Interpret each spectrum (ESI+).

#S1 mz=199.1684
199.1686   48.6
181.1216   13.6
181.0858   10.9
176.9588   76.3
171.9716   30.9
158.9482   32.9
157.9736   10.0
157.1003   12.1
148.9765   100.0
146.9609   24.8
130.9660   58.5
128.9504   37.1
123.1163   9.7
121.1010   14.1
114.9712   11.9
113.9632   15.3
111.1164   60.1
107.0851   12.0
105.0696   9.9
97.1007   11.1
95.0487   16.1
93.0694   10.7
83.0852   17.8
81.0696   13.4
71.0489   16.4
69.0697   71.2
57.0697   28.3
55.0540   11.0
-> Likely formula C12H22O2 ([M+H]+, ion C12H23O2+). Much of the strong signal is not assigned to this ion. Observed at 21.8 min.

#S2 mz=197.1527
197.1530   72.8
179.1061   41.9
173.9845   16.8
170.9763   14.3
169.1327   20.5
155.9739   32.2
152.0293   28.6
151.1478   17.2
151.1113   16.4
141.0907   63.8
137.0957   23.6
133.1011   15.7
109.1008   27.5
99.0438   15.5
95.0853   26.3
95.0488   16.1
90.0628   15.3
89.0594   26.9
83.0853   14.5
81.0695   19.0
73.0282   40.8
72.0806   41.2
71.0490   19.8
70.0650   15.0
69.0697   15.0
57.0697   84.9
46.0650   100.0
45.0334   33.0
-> Neutral losses: CH2O2 to 151.1478, C2H6O to 151.1113, C4H8 to 141.0907. Fragments with one fitting formula: 169.1327 C9H17N2O+, 151.1478 C11H19+, 151.1113 C10H15O+, 141.0907 C8H13O2+, 137.0957 C9H13O+, 109.1008 C8H13+, 99.0438 C5H7O2+, 95.0853 C7H11+, 95.0488 C6H7O+, 89.0594 C4H9O2+, 83.0853 C6H11+, 81.0695 C6H9+, 73.0282 C3H5O2+, 71.0490 C4H7O+, 69.0697 C5H9+, 57.0697 C4H9+, 46.0650 C2H8N+, 45.0334 C2H5O+. Possible markers: 89.0594 (polyethylene glycol unit). Formula: undetermined. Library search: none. Observed at 21.8 min.

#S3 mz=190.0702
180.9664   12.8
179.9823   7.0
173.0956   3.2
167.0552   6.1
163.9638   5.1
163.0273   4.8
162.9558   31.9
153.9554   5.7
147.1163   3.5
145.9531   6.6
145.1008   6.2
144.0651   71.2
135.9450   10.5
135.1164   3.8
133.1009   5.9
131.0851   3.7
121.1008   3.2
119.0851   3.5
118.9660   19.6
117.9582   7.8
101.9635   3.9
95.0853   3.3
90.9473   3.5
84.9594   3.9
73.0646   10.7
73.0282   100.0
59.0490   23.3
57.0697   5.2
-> Likely formula C7H11NO5 ([M+H]+, ion C7H12NO5+). Observed at 21.8 min.
Annotated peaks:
- 57.0697: C4H9+
- 59.0490: C3H7O+
- 73.0282: C3H5O2+
- 73.0646: C4H9O+
- 144.0651: C6H10NO3+ (CH2O2 lost)

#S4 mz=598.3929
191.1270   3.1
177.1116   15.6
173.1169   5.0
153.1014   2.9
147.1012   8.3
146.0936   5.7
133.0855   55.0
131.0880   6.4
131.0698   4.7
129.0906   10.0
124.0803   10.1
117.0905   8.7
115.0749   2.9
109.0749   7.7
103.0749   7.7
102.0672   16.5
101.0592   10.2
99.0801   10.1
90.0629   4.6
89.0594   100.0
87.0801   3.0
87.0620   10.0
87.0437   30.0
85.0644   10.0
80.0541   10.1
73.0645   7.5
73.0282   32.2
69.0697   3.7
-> Tentative formulas, best first: C32H56NO9+ 0.57. If C32H56NO9+: fragments: 173.1169 C9H17O3+, 147.1012 C7H15O3+, 131.0698 C6H11O3+, 129.0906 C7H13O2+, 117.0905 C6H13O2+, 103.0749 C5H11O2+, 101.0592 C5H9O2+, 99.0801 C6H11O+, 87.0437 C4H7O2+, 85.0644 C5H9O+, 73.0645 C4H9O+, 73.0282 C3H5O2+. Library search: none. Observed at 21.8 min.

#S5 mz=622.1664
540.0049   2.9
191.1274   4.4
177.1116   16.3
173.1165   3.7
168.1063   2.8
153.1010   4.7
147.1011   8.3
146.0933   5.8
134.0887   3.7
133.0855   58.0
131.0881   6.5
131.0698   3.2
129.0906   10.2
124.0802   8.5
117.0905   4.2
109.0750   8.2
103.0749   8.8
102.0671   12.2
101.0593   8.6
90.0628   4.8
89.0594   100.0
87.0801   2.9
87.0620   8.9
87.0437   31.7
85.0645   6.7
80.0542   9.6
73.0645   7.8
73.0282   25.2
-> Fragments with one fitting formula: 147.1011 C7H15O3+, 129.0906 C7H13O2+, 103.0749 C5H11O2+, 101.0593 C5H9O2+, 89.0594 C4H9O2+, 87.0437 C4H7O2+, 85.0645 C5H9O+, 73.0645 C4H9O+, 73.0282 C3H5O2+. Possible markers: 89.0594 (polyethylene glycol unit). Formula: undetermined. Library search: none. Observed at 21.8 min.

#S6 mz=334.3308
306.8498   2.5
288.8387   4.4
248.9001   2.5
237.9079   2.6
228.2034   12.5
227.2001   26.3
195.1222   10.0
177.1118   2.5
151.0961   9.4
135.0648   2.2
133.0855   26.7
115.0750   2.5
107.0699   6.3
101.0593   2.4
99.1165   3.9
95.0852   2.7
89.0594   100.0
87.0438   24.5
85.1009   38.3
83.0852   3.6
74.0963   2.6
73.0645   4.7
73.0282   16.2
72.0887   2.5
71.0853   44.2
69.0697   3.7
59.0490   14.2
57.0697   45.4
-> Likely formula C19H40O3 ([M+NH4]+, ion C19H44NO3+). Observed at 21.8 min.
Chance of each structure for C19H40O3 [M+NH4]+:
- 2-(2-pentadecoxyethoxy)ethanol, CCCCCCCCCCCCCCCOCCOCCO: 0.46
- not listed: 0.54
Annotated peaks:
- 57.0697: C4H9+
- 59.0490: C3H7O+
- 71.0853: C5H11+
- 73.0282: C3H5O2+
- 73.0645: C4H9O+
- 85.1009: C6H13+
- 87.0438: C4H7O2+
- 107.0699: C4H11O3+

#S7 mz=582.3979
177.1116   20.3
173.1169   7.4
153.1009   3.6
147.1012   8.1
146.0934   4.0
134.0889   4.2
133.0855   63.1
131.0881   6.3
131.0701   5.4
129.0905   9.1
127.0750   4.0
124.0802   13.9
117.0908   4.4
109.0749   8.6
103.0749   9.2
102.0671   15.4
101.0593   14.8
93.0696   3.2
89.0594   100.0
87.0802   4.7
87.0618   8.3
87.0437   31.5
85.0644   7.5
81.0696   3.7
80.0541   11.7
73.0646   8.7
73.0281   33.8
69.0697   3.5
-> Tentative formulas, best first: C32H56NO8+ 0.64. If C32H56NO8+: fragment formulas: 173.1169 C9H17O3+, 147.1012 C7H15O3+, 131.0701 C6H11O3+, 129.0905 C7H13O2+, 117.0908 C6H13O2+, 103.0749 C5H11O2+, 101.0593 C5H9O2+, 87.0802 C5H11O+, 87.0437 C4H7O2+, 85.0644 C5H9O+, 73.0646 C4H9O+, 73.0281 C3H5O2+. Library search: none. Observed at 21.8 min.

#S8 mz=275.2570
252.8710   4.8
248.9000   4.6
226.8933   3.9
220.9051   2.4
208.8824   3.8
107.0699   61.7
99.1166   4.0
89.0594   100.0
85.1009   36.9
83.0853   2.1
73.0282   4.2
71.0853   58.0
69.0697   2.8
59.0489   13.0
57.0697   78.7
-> Likely 2-(2-dodecoxyethoxy)ethanol, CCCCCCCCCCCCOCCOCCO or a close isomer (C16H34O3, [M+H]+). Likely class: Organooxygen compounds. Observed at 21.8 min.
Chance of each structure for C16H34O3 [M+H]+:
- 2-(2-dodecoxyethoxy)ethanol, CCCCCCCCCCCCOCCOCCO: 0.77
- not listed: 0.23
Annotated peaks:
- 57.0697: C4H9+
- 59.0489: C3H7O+
- 71.0853: C5H11+
- 73.0282: C3H5O2+
- 85.1009: C6H13+
- 99.1166: C7H15+
- 107.0699: C4H11O3+

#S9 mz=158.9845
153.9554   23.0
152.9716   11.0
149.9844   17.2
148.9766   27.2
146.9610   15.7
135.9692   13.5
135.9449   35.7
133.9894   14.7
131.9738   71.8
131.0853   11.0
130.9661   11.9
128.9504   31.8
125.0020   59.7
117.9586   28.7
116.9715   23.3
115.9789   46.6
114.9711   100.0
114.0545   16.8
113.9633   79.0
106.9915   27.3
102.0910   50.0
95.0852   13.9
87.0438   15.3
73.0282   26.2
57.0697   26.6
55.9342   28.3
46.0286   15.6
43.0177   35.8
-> Likely iron adduct ion: FeC3H7N2O2+. Observed at 21.8 min.

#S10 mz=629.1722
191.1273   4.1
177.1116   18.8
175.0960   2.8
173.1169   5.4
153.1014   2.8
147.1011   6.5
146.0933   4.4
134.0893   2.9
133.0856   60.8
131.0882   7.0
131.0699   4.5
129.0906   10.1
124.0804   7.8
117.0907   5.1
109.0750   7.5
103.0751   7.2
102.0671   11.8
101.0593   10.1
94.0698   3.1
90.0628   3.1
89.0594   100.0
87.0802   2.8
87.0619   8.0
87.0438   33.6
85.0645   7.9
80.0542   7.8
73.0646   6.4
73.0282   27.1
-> Fragments with one fitting formula: 173.1169 C9H17O3+, 147.1011 C7H15O3+, 129.0906 C7H13O2+, 117.0907 C6H13O2+, 103.0751 C5H11O2+, 101.0593 C5H9O2+, 89.0594 C4H9O2+, 87.0438 C4H7O2+, 85.0645 C5H9O+, 73.0646 C4H9O+, 73.0282 C3H5O2+. Possible markers: 89.0594 (polyethylene glycol unit). Formula: undetermined. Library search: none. Observed at 21.8 min.

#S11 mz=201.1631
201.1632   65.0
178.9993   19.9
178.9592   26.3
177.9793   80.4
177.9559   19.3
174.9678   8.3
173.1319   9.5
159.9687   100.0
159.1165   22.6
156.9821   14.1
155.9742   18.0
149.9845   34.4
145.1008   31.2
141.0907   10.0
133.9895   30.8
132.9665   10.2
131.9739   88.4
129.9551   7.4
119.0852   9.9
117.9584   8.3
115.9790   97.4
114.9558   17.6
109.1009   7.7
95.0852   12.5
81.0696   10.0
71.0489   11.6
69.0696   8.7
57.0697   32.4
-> Ion formula probably C15H21+. Much of the strong signal is not assigned to this ion. Observed at 21.8 min.

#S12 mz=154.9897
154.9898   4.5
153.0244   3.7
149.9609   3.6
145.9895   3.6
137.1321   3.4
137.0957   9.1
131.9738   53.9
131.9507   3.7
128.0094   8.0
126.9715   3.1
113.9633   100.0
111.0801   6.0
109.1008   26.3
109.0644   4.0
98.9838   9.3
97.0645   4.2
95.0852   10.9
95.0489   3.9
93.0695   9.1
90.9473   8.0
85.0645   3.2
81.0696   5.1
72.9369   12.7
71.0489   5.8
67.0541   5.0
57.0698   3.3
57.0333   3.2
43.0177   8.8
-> Likely iron adduct ion: FeC4H7N2O+. Observed at 21.8 min.

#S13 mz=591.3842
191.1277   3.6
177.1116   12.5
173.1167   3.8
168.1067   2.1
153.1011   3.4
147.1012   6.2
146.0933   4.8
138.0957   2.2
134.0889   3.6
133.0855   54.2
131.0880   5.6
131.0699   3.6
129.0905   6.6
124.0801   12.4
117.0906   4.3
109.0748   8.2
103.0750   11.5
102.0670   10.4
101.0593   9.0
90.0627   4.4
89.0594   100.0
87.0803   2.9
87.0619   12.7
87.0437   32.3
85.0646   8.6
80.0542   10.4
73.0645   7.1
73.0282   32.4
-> Fragments with one fitting formula: 147.1012 C7H15O3+, 129.0905 C7H13O2+, 103.0750 C5H11O2+, 101.0593 C5H9O2+, 89.0594 C4H9O2+, 87.0437 C4H7O2+, 85.0646 C5H9O+, 73.0645 C4H9O+, 73.0282 C3H5O2+. Possible markers: 89.0594 (polyethylene glycol unit). Tentative formulas, best first: C32H56NaO8+ 0.11. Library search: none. Observed at 21.8 min.

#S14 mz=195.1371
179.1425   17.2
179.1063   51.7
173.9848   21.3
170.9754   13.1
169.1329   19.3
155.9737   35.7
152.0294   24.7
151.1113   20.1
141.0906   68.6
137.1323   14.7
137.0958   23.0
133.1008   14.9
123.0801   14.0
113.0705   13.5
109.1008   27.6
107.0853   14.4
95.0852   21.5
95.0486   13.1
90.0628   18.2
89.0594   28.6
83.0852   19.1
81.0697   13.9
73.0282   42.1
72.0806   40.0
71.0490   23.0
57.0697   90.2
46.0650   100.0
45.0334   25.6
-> Fragments with one fitting formula: 151.1113 C10H15O+, 141.0906 C8H13O2+, 137.1323 C10H17+, 137.0958 C9H13O+, 123.0801 C8H11O+, 109.1008 C8H13+, 107.0853 C8H11+, 95.0852 C7H11+, 95.0486 C6H7O+, 89.0594 C4H9O2+, 83.0852 C6H11+, 81.0697 C6H9+, 73.0282 C3H5O2+, 72.0806 C4H10N+, 71.0490 C4H7O+, 57.0697 C4H9+, 46.0650 C2H8N+, 45.0334 C2H5O+. Possible markers: 89.0594 (polyethylene glycol unit). Formula: undetermined. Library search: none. Observed at 21.8 min.

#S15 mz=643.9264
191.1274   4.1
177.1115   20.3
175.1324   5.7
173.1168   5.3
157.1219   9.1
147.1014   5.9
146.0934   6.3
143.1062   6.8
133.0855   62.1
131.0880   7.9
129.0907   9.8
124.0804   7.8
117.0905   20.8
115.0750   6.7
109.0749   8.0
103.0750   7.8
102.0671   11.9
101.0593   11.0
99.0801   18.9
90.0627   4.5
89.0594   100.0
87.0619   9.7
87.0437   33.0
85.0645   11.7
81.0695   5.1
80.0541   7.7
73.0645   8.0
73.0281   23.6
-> Fragments with one fitting formula: 173.1168 C9H17O3+, 157.1219 C9H17O2+, 147.1014 C7H15O3+, 143.1062 C8H15O2+, 129.0907 C7H13O2+, 117.0905 C6H13O2+, 115.0750 C6H11O2+, 103.0750 C5H11O2+, 101.0593 C5H9O2+, 99.0801 C6H11O+, 89.0594 C4H9O2+, 87.0437 C4H7O2+, 85.0645 C5H9O+, 81.0695 C6H9+, 73.0645 C4H9O+, 73.0281 C3H5O2+. Possible markers: 89.0594 (polyethylene glycol unit). Formula: undetermined. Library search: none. Observed at 21.9 min.

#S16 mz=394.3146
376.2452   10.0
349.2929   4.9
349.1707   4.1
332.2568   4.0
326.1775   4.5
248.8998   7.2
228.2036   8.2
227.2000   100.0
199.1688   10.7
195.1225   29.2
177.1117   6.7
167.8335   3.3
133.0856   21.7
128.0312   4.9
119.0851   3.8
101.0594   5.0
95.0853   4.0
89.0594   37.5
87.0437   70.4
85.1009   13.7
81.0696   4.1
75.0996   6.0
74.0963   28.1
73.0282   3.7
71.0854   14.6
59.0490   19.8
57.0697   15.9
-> Ion formula probably C20H44NO6+. Observed at 21.9 min.
Annotated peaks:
- 57.0697: C4H9+
- 59.0490: C3H7O+
- 71.0854: C5H11+
- 81.0696: C6H9+
- 85.1009: C6H13+
- 87.0437: C4H7O2+
- 89.0594: C4H9O2+
- 101.0594: C5H9O2+
- 177.1117: C8H17O4+
- 195.1225: C8H19O5+
- 199.1688: C12H23O2+
- 349.2929: C19H41O5+ (CH3NO lost)

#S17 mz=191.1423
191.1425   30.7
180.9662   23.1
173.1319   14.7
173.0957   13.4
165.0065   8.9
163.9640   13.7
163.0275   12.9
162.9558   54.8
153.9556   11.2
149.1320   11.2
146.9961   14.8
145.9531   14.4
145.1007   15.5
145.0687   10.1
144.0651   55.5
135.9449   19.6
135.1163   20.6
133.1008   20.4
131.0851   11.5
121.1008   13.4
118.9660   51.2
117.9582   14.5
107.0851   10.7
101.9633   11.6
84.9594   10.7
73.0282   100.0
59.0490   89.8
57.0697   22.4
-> Ion formula probably C13H19O+. Much of the strong signal is not assigned to this ion. Observed at 21.9 min.

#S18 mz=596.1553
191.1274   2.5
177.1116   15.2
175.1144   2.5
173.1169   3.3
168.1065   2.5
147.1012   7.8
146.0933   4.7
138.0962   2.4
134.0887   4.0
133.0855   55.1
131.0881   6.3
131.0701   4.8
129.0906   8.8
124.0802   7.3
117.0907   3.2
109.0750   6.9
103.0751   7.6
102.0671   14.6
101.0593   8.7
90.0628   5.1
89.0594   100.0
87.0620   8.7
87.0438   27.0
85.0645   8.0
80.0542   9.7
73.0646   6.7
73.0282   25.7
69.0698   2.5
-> Fragments with one fitting formula: 147.1012 C7H15O3+, 129.0906 C7H13O2+, 103.0751 C5H11O2+, 101.0593 C5H9O2+, 89.0594 C4H9O2+, 87.0438 C4H7O2+, 85.0645 C5H9O+, 73.0646 C4H9O+, 73.0282 C3H5O2+. Possible markers: 89.0594 (polyethylene glycol unit). Tentative formulas, best first: C24H31NNaO15+ 0.08. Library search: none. Observed at 21.9 min.

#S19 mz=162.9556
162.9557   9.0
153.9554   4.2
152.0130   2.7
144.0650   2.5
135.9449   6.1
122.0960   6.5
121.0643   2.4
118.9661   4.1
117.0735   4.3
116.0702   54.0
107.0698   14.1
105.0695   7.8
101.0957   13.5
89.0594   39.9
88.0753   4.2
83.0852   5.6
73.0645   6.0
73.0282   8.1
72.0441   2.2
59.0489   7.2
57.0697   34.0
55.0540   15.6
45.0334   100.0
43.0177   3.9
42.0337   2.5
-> Formula: undetermined. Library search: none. Observed at 21.9 min.

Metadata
Species: Archangium primigenium
Mass spectrometer: Orbitrap Fusion
Sample: method: Orbitrap Fusion
Study: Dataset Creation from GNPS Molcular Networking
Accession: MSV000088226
